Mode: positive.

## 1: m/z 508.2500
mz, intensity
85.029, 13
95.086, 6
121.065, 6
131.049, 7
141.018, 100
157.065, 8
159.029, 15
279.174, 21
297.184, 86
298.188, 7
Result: Fragments with one fitting formula: 121.065 C8H9O+, 95.086 C7H11+, 85.029 C4H5O2+. tR 242 s.

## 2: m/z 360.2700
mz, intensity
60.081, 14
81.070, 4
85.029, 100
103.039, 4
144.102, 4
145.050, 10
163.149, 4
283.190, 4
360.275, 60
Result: Fragments with one fitting formula: 85.029 C4H5O2+, 60.081 C3H10N+. Often a marker: 85.029 (the acylcarnitine marker); isomers are possible. tR 242 s.

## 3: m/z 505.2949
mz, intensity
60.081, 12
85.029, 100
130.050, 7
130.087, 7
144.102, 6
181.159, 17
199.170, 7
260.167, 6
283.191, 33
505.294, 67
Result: Fragments with one fitting formula: 144.102 C7H14NO2+, 130.087 C6H12NO2+, 130.050 C5H8NO3+, 85.029 C4H5O2+, 60.081 C3H10N+. Often a marker: 85.029 (the acylcarnitine marker); isomers are possible. Candidate ion formulas, none certain: C24H45N2O7S+ (score 0.14, explains 100%). tR 243 s.

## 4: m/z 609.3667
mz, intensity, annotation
81.070, 16, C6H9+
95.086, 14, C7H11+
97.065, 44, C6H9O+
109.101, 16, C8H13+
141.018, 33, C6H5O4+
177.128, 30, C12H17O+
379.299, 16, C27H39O+
397.311, 57, C27H41O2+
415.321, 90, C27H43O3+
433.332, 100, C27H45O4+
Result: Tentative composition C33H53O10+. A better scan would help confirm this. tR 243 s.

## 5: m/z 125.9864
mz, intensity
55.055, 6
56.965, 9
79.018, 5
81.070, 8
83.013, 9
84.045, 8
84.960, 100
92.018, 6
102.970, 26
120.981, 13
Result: Probably not a sample metabolite as such: calcium adduct ion, CaC3H4NO2+. tR 244 s.

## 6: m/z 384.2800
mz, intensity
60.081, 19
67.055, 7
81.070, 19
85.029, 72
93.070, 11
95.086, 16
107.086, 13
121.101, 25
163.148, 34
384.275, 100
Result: Fragments with one fitting formula: 163.148 C12H19+, 121.101 C9H13+, 107.086 C8H11+, 95.086 C7H11+, 93.070 C7H9+, 85.029 C4H5O2+, 81.070 C6H9+, 67.055 C5H7+, 60.081 C3H10N+. Often a marker: 85.029 (the acylcarnitine marker); isomers are possible. tR 246 s.

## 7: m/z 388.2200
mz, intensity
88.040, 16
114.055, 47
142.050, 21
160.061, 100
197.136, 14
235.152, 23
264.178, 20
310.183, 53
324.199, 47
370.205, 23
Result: Fragments with one fitting formula: 142.050 C6H8NO3+, 114.055 C5H8NO2+, 88.040 C3H6NO2+. tR 247 s.

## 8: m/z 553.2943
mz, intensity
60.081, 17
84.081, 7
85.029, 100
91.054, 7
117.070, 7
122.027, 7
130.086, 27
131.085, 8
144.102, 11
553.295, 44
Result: Fragments with one fitting formula: 144.102 C7H14NO2+, 131.085 C10H11+, 130.086 C6H12NO2+, 117.070 C9H9+, 91.054 C7H7+, 85.029 C4H5O2+, 84.081 C5H10N+, 60.081 C3H10N+. Often a marker: 85.029 (the acylcarnitine marker); isomers are possible. Candidate ion formulas, none certain: C28H45N2O7S+ (score 0.43, explains 100%). tR 248 s.

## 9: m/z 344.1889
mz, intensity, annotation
59.073, 36, 
77.006, 46, C2H5OS+
81.070, 39, C6H9+
94.032, 50, C2H8NOS+
95.086, 33, C7H11+
155.143, 34, C10H19O+
222.186, 92, C14H24NO+
223.170, 34, C14H23O2+
239.147, 100, C14H23OS+
344.190, 82, precursor
Result: The ion is C17H30NO4S+. A better scan would help confirm this. tR 248 s.

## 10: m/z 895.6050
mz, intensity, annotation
145.101, 17, C11H13+
149.133, 7, C11H17+
309.257, 61, C23H33+
319.242, 6, C24H31+
337.253, 18, C24H33O+
355.264, 36, C24H35O2+
373.274, 13, C24H37O3+
430.296, 20, C26H40NO4+
448.306, 100, C26H42NO5+
449.309, 10, 
Result: Tentative composition C52H83N2O10+. Likely class: Steroids and steroid derivatives. tR 249 s.

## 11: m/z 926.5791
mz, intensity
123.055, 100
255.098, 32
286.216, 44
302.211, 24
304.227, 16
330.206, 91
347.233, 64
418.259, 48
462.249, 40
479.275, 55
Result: Fragments with one fitting formula: 123.055 C6H7N2O+. tR 249 s.

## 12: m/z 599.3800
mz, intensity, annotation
95.086, 23, C7H11+
109.101, 18, C8H13+
129.091, 27, C7H13O2+
135.117, 26, C10H15+
149.133, 24, C11H17+
215.180, 22, C16H23+
325.289, 26, C24H37+
351.305, 73, 
369.316, 69, C26H41O+
387.326, 100, C26H43O2+
Result: C32H55O10+; most likely C32H54O10 as [M+H]+. No structure assigned. Likely class: Steroids and steroid derivatives. tR 250 s.

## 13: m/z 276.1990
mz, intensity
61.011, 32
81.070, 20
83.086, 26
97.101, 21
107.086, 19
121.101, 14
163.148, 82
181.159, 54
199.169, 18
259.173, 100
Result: Neutral losses: NH3 to 259.173. Candidate ion formulas, none certain: C14H30NO2S+ (score 0.88, explains 100%). The first would be C14H29NO2S as [M+H]+. Under C14H30NO2S+: assigned ions: 259.173 C14H27O2S+, 199.169 C12H23O2+, 181.159 C12H21O+, 163.148 C12H19+, 121.101 C9H13+, 107.086 C8H11+, 97.101 C7H13+, 83.086 C6H11+, 81.070 C6H9+, 61.011 C2H5S+. tR 251 s.

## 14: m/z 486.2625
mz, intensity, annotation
81.070, 11, C6H9+
85.029, 27, C4H5O2+
141.018, 9, C6H5O4+
159.077, 12, 
162.113, 100, C7H16NO3+
163.116, 27, 
256.215, 13, 
257.227, 33, C19H29+
310.238, 26, C18H32NO3+
486.260, 86, precursor
Result: Tentative composition C26H41KNO5+. Another ion of the same compound would help confirm this. tR 251 s.

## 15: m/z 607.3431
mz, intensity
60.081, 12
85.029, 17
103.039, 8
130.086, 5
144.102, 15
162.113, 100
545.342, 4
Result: Fragments with one fitting formula: 162.113 C7H16NO3+, 144.102 C7H14NO2+, 103.039 C4H7O3+, 85.029 C4H5O2+, 60.081 C3H10N+. Often a marker: 85.029 (the acylcarnitine marker); isomers are possible. Candidate ion formulas, none certain: C28H51N2O12+ (score 0.43, explains 97%). tR 251 s.

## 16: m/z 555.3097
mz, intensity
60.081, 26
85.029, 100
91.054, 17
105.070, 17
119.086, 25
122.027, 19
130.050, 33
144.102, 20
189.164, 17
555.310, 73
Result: Fragments with one fitting formula: 144.102 C7H14NO2+, 130.050 C5H8NO3+, 119.086 C9H11+, 105.070 C8H9+, 91.054 C7H7+, 85.029 C4H5O2+, 60.081 C3H10N+. Often a marker: 91.054 (benzyl or tropylium), 85.029 (the acylcarnitine marker); isomers are possible. Candidate ion formulas, none certain: C28H47N2O7S+ (score 0.49, explains 100%). tR 252 s.

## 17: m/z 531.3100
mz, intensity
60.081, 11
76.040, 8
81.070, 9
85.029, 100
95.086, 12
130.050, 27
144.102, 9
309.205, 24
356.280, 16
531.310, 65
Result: Candidate ion formulas, none certain: C26H47N2O7S+ (score 0.62, explains 100%). Under C26H47N2O7S+: peaks explained: 356.280 C20H38NO4+, 309.205 C18H29O4+, 144.102 C7H14NO2+, 130.050 C5H8NO3+, 95.086 C7H11+, 85.029 C4H5O2+, 81.070 C6H9+, 76.040 C2H6NO2+, 60.081 C3H10N+. tR 254 s.

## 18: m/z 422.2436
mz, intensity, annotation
71.086, 6, C5H11+
85.101, 7, C6H13+
108.081, 5, C7H10N+
130.065, 100, C9H8N+
150.092, 4, 
168.102, 45, C9H14NO2+
180.102, 25, C10H14NO2+
197.081, 7, 
229.123, 6, C15H17O2+
293.186, 24, C16H25N2O3+
Result: C25H32N3O3+; most likely C25H31N3O3 as [M+H]+. No structure assigned. tR 254 s.

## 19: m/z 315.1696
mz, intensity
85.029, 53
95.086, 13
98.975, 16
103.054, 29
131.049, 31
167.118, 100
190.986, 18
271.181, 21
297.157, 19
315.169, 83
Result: Neutral losses: CO2 to 271.181. Candidate ion formulas, none certain: C18H23N2O3+ (score 0.82, explains 70%). The first would be C18H22N2O3 as [M+H]+. Under C18H23N2O3+: assigned ions: 271.181 C17H23N2O+, 167.118 C9H15N2O+, 131.049 C9H7O+, 103.054 C8H7+, 95.086 C7H11+, 85.029 C4H5O2+. tR 256 s.

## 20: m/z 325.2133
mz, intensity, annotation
67.055, 24, C5H7+
81.070, 42, C6H9+
83.061, 24, C4H7N2+
84.045, 38, C4H6NO+
95.049, 22, C6H7O+
95.086, 61, C7H11+
101.071, 35, C4H9N2O+
129.066, 100, C5H9N2O2+
130.050, 59, C5H8NO3+
147.077, 47, C5H11N2O3+
Result: C17H29N2O4+; most likely C17H28N2O4 as [M+H]+. No structure assigned. Likely class: Carboxylic acids and derivatives. tR 258 s.

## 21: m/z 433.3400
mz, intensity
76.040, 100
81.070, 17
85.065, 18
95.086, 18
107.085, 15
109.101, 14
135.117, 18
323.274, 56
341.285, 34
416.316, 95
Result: Fragments with one fitting formula: 135.117 C10H15+, 109.101 C8H13+, 107.085 C8H11+, 95.086 C7H11+, 85.065 C5H9O+, 81.070 C6H9+, 76.040 C2H6NO2+. tR 258 s.

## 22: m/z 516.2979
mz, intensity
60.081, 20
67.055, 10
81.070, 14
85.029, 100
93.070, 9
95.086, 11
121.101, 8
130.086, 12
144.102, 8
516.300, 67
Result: Fragments with one fitting formula: 144.102 C7H14NO2+, 130.086 C6H12NO2+, 121.101 C9H13+, 95.086 C7H11+, 93.070 C7H9+, 85.029 C4H5O2+, 81.070 C6H9+, 67.055 C5H7+, 60.081 C3H10N+. Often a marker: 85.029 (the acylcarnitine marker); isomers are possible. Candidate ion formulas, none certain: C26H46NO7S+ (score 0.34, explains 100%); C29H42NO7+ (score 0.11, explains 100%). tR 260 s.

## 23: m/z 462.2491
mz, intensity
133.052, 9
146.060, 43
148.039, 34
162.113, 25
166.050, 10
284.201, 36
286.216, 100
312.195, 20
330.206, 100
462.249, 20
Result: Neutral losses: C5H8O4 to 330.206, C6H8O6 to 286.216. Candidate ion formulas, none certain: C25H36NO7+ (score 0.72, explains 87%). Under C25H36NO7+: main product ions: 330.206 C20H28NO3+, 312.195 C20H26NO2+, 286.216 C19H28NO+, 284.201 C19H26NO+, 166.050 C8H8NO3+, 162.113 C7H16NO3+. tR 260 s.

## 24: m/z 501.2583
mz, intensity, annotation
97.026, 3, C3H6NaO2+
123.055, 22, C6H7N2O+
139.037, 3, C5H8NaO3+
145.037, 6, C6H6N2NaO+
155.032, 8, C5H8NaO4+
213.040, 4, C9H9O6+
345.082, 3, C15H16NNaO7+•
369.215, 2, C20H30N2NaO3+
411.226, 11, C22H32N2NaO4+ loss of C3H6O3
501.258, 100, precursor
Result: Tentative composition C25H38N2NaO7+. Another ion of the same compound would help confirm this. tR 261 s.

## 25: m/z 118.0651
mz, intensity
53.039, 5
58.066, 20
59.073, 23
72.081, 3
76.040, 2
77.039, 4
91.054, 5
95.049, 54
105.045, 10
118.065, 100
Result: The ion is C8H8N+. tR 262 s.

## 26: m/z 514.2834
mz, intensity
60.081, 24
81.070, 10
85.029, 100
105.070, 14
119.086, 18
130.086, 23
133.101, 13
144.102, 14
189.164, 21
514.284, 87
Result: Candidate ion formulas, none certain: C26H44NO7S+ (score 0.80, explains 100%). Under C26H44NO7S+: fragment formulas: 189.164 C14H21+, 144.102 C7H14NO2+, 133.101 C10H13+, 130.086 C6H12NO2+, 119.086 C9H11+, 105.070 C8H9+, 85.029 C4H5O2+, 81.070 C6H9+, 60.081 C3H10N+. tR 262 s.

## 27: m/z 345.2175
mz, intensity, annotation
60.081, 9, C3H10N+
85.029, 100, C4H5O2+
86.032, 43, 
87.033, 25, 
146.060, 12, C9H8NO+
147.055, 13, C8H7N2O+
284.200, 21, 
285.196, 73, C18H25N2O+ loss of C2H4O2
286.199, 8, 
345.218, 50, precursor
Result: C20H29N2O3+; most likely C20H28N2O3 as [M+H]+. No structure assigned. A better scan would help confirm this. tR 264 s.

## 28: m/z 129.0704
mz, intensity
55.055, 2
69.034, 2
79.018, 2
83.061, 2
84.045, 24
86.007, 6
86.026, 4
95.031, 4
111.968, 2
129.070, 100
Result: Tentative composition C10H9+. tR 265 s.

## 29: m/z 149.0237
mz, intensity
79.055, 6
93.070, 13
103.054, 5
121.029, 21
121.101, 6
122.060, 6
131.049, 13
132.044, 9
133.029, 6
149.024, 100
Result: The ion is C8H5O3+. tR 266 s.

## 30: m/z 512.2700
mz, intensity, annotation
60.081, 25, C3H10N+
81.070, 9, C6H9+
85.029, 100, C4H5O2+
105.070, 11, C8H9+
119.086, 13, C9H11+
133.101, 12, C10H13+
144.102, 12, C7H14NO2+
189.164, 14, C14H21+
394.296, 18, C23H40NO4+
512.268, 62, precursor
Result: Tentative composition C26H42NO7S+. A better scan would help confirm this. tR 267 s.
Ranked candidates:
  CC(CCC(=O)NCC(=O)O)C1CCC2C3CC=C4CC(OS(=O)(=O)O)CCC4(C)C3CCC12C as [M+H]+ 0.14
  CC(CCC(=O)NCC(=O)O)C1CCC2C3C(O)CC4CC(OS(=O)(=O)O)CCC4(C)C3CCC12C as [M+H-H2O]+ 0.03
  other 0.83

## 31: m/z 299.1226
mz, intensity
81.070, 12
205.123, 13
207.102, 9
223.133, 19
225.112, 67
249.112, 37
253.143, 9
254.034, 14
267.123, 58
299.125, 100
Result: Fragments with one fitting formula: 81.070 C6H9+. tR 267 s.

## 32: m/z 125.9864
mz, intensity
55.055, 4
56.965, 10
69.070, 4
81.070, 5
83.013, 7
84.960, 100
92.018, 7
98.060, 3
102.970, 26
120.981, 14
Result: Probably not a sample metabolite as such: calcium adduct ion, CaC3H4NO2+. tR 268 s.

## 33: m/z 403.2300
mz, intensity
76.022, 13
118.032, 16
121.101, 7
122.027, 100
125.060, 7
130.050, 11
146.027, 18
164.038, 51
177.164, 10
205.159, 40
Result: Fragments with one fitting formula: 130.050 C5H8NO3+, 125.060 C7H9O2+, 121.101 C9H13+. tR 269 s.

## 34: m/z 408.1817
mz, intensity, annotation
57.034, 6, C3H5O+
60.081, 3, C3H10N+
79.055, 3, C6H7+
95.086, 3, C7H11+
109.101, 3, C8H13+
131.086, 3, C10H11+
152.032, 16, C5H7NNaO3+
180.102, 4, C10H14NO2+
186.020, 12, 
408.182, 100, precursor
Result: Tentative composition C19H31NNaO5S+. Another ion of the same compound would help confirm this. tR 269 s.

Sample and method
Sample origin: Homo sapiens
Acquired on: Q Exactive
Study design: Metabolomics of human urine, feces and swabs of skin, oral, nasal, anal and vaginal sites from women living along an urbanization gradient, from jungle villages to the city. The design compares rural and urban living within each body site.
Method: C18 positive ESI, Q Exactive
Extract: methanol
Clinical group: healthy
Material: urine
Data set: Amerindians UrbanizationGradient
Keywords: feces, urine, skin, urban
Repository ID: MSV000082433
